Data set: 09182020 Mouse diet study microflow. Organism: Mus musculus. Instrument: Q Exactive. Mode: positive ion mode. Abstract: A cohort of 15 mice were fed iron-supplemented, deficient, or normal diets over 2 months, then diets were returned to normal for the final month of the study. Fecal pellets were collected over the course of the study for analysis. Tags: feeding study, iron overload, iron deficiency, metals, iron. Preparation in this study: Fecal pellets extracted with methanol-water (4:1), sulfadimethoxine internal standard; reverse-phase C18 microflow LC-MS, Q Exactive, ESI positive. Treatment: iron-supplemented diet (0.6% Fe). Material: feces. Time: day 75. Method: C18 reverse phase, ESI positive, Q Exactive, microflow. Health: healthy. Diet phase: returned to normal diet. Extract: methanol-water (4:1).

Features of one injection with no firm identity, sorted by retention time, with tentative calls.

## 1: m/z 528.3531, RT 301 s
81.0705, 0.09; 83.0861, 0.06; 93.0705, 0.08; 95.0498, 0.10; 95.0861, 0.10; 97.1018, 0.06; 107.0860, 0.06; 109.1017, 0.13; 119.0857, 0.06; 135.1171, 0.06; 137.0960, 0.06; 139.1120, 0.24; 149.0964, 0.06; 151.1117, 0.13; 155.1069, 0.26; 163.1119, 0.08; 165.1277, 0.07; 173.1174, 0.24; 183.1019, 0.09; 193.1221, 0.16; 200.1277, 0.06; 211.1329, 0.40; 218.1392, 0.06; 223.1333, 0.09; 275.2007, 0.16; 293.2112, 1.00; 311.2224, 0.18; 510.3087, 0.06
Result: Formula candidates: C28H50NO8+ (92% of fragment height). Assuming C28H50NO8+: assigned ions: 311.2224 C18H31O4+, 293.2112 C18H29O3+, 275.2007 C18H27O2+, 223.1333 C13H19O3+, 218.1392 C10H20NO4+, 211.1329 C12H19O3+, 193.1221 C12H17O2+, 183.1019 C10H15O3+, 173.1174 C9H17O3+, 165.1277 C11H17O+, 163.1119 C11H15O+, 155.1069 C9H15O2+, 151.1117 C10H15O+, 149.0964 C10H13O+, 139.1120 C9H15O+, 137.0960 C9H13O+, 135.1171 C10H15+, 119.0857 C9H11+, 109.1017 C8H13+, 107.0860 C8H11+, 97.1018 C7H13+, 95.0861 C7H11+, 95.0498 C6H7O+, 93.0705 C7H9+, 83.0861 C6H11+, 81.0705 C6H9+.

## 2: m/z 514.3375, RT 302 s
81.0704, 0.29 "C6H9+"; 95.0496, 0.18 "C6H7O+"; 95.0859, 0.23 "C7H11+"; 107.0859, 0.19 "C8H11+"; 109.1016, 0.25 "C8H13+"; 125.0964, 0.28 "C8H13O+"; 137.0961, 0.21 "C9H13O+"; 139.1117, 0.33 "C9H15O+"; 154.1223, 0.24 "C9H16NO+"; 155.1063, 0.40 "C9H15O2+"; 163.1122, 0.20 "C11H15O+"; 170.1174, 0.25 "C9H16NO2+"; 172.1333, 0.18 "C9H18NO2+"; 173.1172, 0.24 "C9H17O3+"; 193.1224, 0.30 "C12H17O2+"; 211.1325, 0.30 "C12H19O3+"; 291.1961, 0.35 "C18H27O3+"; 293.2109, 0.90; 306.2075, 0.22 "C18H28NO3+"; 308.2208, 0.27; 311.2228, 0.18 "C18H31O4+"; 324.2170, 0.77 "C18H30NO4+ (loss of C9H18O4)"; 342.2273, 0.21; 378.2283, 0.37; 396.2383, 1.00 "C21H34NO6+ (loss of C6H14O2)"; 478.3121, 0.19; 496.3315, 0.40; 514.3376, 0.59 "C27H48NO8+ (precursor)"
Result: Best ion formula, uncertain: C27H48NO8+. Estimated probability 0.69.

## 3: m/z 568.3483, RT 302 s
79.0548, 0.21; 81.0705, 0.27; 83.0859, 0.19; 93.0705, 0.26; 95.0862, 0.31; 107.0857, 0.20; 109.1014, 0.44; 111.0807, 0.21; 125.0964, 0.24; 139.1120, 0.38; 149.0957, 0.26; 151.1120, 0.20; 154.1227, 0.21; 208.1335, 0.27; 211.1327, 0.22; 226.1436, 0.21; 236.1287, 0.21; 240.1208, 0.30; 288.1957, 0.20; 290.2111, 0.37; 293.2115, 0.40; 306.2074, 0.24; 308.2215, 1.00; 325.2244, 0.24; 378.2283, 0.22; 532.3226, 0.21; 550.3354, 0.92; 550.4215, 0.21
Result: By mass alone: 154.1227 C9H16NO+, 151.1120 C10H15O+, 139.1120 C9H15O+, 125.0964 C8H13O+, 111.0807 C7H11O+, 109.1014 C8H13+, 107.0857 C8H11+, 95.0862 C7H11+, 93.0705 C7H9+, 83.0859 C6H11+, 81.0705 C6H9+, 79.0548 C6H7+.

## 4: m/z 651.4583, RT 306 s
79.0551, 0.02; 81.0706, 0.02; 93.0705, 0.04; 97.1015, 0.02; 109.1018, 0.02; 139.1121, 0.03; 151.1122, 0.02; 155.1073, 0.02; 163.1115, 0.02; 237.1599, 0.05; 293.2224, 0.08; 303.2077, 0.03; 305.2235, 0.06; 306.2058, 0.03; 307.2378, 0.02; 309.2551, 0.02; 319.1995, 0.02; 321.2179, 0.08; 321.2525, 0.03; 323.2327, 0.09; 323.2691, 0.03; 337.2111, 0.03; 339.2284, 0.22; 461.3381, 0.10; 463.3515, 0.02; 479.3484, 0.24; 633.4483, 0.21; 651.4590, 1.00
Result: Neutral losses: H2O to 633.4483. By mass alone: 155.1073 C9H15O2+, 151.1122 C10H15O+, 139.1121 C9H15O+, 109.1018 C8H13+, 97.1015 C7H13+, 93.0705 C7H9+, 81.0706 C6H9+.

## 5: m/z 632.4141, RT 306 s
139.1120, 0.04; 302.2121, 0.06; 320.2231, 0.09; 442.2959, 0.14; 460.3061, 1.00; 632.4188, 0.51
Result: Formula candidates: C36H58NO8+ (95% of fragment height).

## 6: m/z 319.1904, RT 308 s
81.0704, 0.05 "C6H9+"; 83.0862, 0.05 "C6H11+"; 93.0705, 0.05 "C7H9+"; 95.0862, 0.07 "C7H11+"; 97.1018, 0.05 "C7H13+"; 107.0859, 0.05 "C8H11+"; 109.1016, 0.09 "C8H13+"; 121.1014, 0.04; 125.0964, 0.05 "C8H13O+ (loss of C11H14O3)"; 137.0965, 0.04; 149.0960, 0.11 "C10H13O+ (loss of C9H14O3)"; 165.0911, 1.00 "C10H13O2+ (loss of C9H14O2)"; 177.0910, 0.10 "C11H13O2+ (loss of C8H14O2)"; 189.0912, 0.08 "C12H13O2+ (loss of C7H14O2)"; 191.1069, 0.05 "C12H15O2+ (loss of C7H12O2)"; 203.1068, 0.24 "C13H15O2+ (loss of C6H12O2)"; 245.1533, 0.04; 253.2713, 0.03; 255.1745, 0.05 "C18H23O+ (loss of CH2O2 + H2O)"; 265.2742, 0.05; 271.2834, 0.06; 273.1530, 0.05; 273.1852, 0.06 "C18H25O2+ (loss of CH2O2)"; 283.1694, 0.30 "C19H23O2+ (loss of 2 H2O)"; 283.2826, 0.34; 301.1800, 0.35 "C19H25O3+ (loss of H2O)"; 301.2932, 0.31; 319.1915, 0.14 "C19H27O4+ (precursor)"
Result: Likely formula C19H26O4 ([M+H]+, ion C19H27O4+). Estimated probability 0.83.
Ranked candidates for C19H26O4 [M+H]+: Cc1c(C)c2c(c(C)c1O)C=CC(C)(CCCC(C)C(=O)O)O2 (in silico) (12%) | something else (88%)

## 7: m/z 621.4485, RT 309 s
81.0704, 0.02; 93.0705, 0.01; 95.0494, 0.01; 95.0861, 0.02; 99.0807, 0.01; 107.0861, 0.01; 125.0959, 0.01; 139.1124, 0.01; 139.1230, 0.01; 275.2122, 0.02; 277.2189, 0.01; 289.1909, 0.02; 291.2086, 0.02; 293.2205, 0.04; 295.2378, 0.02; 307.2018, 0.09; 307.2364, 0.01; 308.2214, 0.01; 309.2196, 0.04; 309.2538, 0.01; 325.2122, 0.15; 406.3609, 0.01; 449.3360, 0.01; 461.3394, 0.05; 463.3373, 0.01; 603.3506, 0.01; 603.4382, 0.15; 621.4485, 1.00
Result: By mass alone: 139.1230 C8H15N2+, 139.1124 C9H15O+, 107.0861 C8H11+, 99.0807 C6H11O+, 95.0861 C7H11+, 95.0494 C6H7O+, 93.0705 C7H9+, 81.0704 C6H9+.

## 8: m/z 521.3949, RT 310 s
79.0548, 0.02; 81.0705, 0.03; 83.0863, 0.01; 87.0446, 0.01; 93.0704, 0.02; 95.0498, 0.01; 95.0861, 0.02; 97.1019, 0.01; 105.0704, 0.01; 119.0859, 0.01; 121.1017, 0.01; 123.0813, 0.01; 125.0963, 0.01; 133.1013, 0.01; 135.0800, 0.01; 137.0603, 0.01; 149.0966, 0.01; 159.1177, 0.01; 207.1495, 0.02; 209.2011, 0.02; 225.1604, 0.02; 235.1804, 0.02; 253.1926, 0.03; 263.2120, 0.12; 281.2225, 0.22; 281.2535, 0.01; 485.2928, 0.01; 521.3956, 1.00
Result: Formula candidates: C30H53N2O5+ (93% of fragment height). Assuming C30H53N2O5+: main product ions: 281.2225 C16H29N2O2+, 263.2120 C16H27N2O+, 253.1926 C14H25N2O2+, 235.1804 C14H23N2O+, 225.1604 C12H21N2O2+, 209.2011 C13H25N2+, 207.1495 C12H19N2O+, 119.0859 C9H11+, 95.0861 C7H11+, 95.0498 C6H7O+, 93.0704 C7H9+, 87.0446 C4H7O2+, 83.0863 C6H11+, 81.0705 C6H9+, 79.0548 C6H7+.

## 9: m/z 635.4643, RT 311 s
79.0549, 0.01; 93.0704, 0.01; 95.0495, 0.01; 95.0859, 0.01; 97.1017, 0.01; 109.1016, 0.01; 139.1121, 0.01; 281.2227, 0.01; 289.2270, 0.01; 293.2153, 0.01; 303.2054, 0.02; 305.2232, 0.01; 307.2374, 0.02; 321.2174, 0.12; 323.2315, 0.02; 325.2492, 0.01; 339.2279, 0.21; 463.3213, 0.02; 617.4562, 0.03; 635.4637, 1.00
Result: Neutral losses: H2O to 617.4562. By mass alone: 109.1016 C8H13+.

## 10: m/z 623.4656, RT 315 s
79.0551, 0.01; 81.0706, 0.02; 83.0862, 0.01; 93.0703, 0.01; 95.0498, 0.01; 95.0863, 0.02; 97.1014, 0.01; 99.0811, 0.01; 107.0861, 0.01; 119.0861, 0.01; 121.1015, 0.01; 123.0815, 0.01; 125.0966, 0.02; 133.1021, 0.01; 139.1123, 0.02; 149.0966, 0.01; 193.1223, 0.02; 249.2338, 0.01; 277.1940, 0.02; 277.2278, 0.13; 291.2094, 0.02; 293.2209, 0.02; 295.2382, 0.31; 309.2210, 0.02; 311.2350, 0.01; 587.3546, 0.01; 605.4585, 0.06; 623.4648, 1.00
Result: Neutral losses: H2O to 605.4585. By mass alone: 125.0966 C8H13O+, 95.0863 C7H11+, 81.0706 C6H9+.

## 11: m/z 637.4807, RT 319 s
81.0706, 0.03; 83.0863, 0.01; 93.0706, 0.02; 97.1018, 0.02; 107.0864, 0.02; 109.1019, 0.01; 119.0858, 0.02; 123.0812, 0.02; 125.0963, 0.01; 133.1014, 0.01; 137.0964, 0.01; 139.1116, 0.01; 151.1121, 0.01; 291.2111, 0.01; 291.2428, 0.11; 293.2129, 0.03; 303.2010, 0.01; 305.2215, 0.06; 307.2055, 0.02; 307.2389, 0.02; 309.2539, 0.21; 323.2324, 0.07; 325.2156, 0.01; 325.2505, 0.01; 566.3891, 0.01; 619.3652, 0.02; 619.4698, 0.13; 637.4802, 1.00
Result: By mass alone: 151.1121 C10H15O+, 137.0964 C9H13O+, 125.0963 C8H13O+, 123.0812 C8H11O+, 119.0858 C9H11+, 109.1019 C8H13+, 97.1018 C7H13+, 93.0706 C7H9+, 83.0863 C6H11+, 81.0706 C6H9+.

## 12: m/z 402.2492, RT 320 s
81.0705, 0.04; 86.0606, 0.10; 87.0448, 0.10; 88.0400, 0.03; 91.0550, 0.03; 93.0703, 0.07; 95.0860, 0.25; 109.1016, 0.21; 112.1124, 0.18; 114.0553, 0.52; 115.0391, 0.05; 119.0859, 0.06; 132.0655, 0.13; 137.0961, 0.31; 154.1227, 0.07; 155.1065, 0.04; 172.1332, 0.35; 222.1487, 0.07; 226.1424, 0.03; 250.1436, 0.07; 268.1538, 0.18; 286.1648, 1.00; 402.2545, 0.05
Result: By mass alone: 154.1227 C9H16NO+, 137.0961 C9H13O+, 132.0655 C5H10NO3+, 119.0859 C9H11+, 114.0553 C5H8NO2+, 112.1124 C7H14N+, 109.1016 C8H13+, 95.0860 C7H11+, 93.0703 C7H9+, 87.0448 C4H7O2+, 86.0606 C4H8NO+. Formula candidates: C20H36NO7+ (85% of fragment height).

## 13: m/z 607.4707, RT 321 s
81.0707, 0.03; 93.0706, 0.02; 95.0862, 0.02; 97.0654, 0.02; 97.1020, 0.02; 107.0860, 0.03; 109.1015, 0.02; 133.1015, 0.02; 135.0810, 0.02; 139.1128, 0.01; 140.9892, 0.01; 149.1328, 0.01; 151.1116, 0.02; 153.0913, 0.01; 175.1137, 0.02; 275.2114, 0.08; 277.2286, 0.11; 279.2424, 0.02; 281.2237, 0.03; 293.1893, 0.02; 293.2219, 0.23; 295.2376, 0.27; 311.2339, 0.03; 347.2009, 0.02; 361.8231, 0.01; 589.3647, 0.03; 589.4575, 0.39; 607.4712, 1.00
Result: By mass alone: 109.1015 C8H13+, 107.0860 C8H11+, 95.0862 C7H11+.

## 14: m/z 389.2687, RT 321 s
81.0705, 0.15 "C6H9+"; 93.0703, 0.12 "C7H9+"; 95.0862, 0.19 "C7H11+"; 97.0652, 0.34 "C6H9O+"; 105.0703, 0.10 "C8H9+"; 107.0858, 0.16 "C8H11+"; 109.0652, 0.28 "C7H9O+"; 109.1016, 0.10 "C8H13+"; 119.0860, 0.12 "C9H11+"; 121.0652, 0.09 "C8H9O+"; 121.1015, 0.17; 123.0807, 0.13 "C8H11O+"; 131.0857, 0.10 "C10H11+"; 133.1015, 0.16; 135.1170, 0.09 "C10H15+"; 145.1013, 0.15 "C11H13+"; 147.1164, 0.13 "C11H15+"; 149.0963, 0.09 "C10H13O+"; 159.1166, 0.11 "C12H15+"; 185.1328, 0.10 "C14H17+"; 211.1482, 0.10 "C16H19+ (loss of C8H18O4)"; 227.1432, 0.09 "C16H19O+ (loss of C8H18O3)"; 307.2422, 0.16 "C23H31+ (loss of CH6O4)"; 325.2530, 0.10 "C23H33O+ (loss of CH2O2 + H2O)"; 335.2373, 0.63 "C24H31O+ (loss of 3 H2O)"; 353.2476, 1.00 "C24H33O2+ (loss of 2 H2O)"; 371.2583, 1.00 "C24H35O3+ (loss of H2O)"; 389.2692, 0.78 "C24H37O4+ (precursor)"
Result: Likely 7alpha-hydroxy-3-oxochol-4-en-24-oate, CC(CCC(=O)O)C1CCC2C3C(O)CC4=CC(=O)CCC4(C)C3CCC12C or a close isomer (C24H36O4, [M+H]+). Class: Steroids and steroid derivatives. Estimated probability 0.79.
Ranked candidates for C24H36O4 [M+H]+: 7alpha-hydroxy-3-oxochol-4-en-24-oate, CC(CCC(=O)O)C1CCC2C3C(O)CC4=CC(=O)CCC4(C)C3CCC12C (43%) | 6beta-Hydroxy-3-oxochol-4-en-24-oic Acid, CC(CCC(=O)O)C1CCC2C3CC(O)C4=CC(=O)CCC4(C)C3CCC12C (5%) | CC(CCC(=O)O)C1CCC2C3CCC4=CC(=O)CCC4(C)C3(O)CCC12C (4%) | something else (48%)

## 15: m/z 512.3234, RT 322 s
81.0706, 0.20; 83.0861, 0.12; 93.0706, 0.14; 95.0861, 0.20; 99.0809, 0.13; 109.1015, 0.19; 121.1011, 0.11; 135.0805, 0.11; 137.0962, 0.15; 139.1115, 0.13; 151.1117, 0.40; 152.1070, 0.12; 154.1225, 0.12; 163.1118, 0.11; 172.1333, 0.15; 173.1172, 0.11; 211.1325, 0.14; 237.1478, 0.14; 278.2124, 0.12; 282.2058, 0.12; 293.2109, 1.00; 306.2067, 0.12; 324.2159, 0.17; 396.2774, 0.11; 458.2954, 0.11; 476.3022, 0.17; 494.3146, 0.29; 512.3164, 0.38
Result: Neutral losses: H2O to 494.3146. By mass alone: 172.1333 C9H18NO2+, 163.1118 C11H15O+, 152.1070 C9H14NO+, 151.1117 C10H15O+, 137.0962 C9H13O+, 135.0805 C9H11O+, 109.1015 C8H13+, 99.0809 C6H11O+, 95.0861 C7H11+, 93.0706 C7H9+, 83.0861 C6H11+, 81.0706 C6H9+.
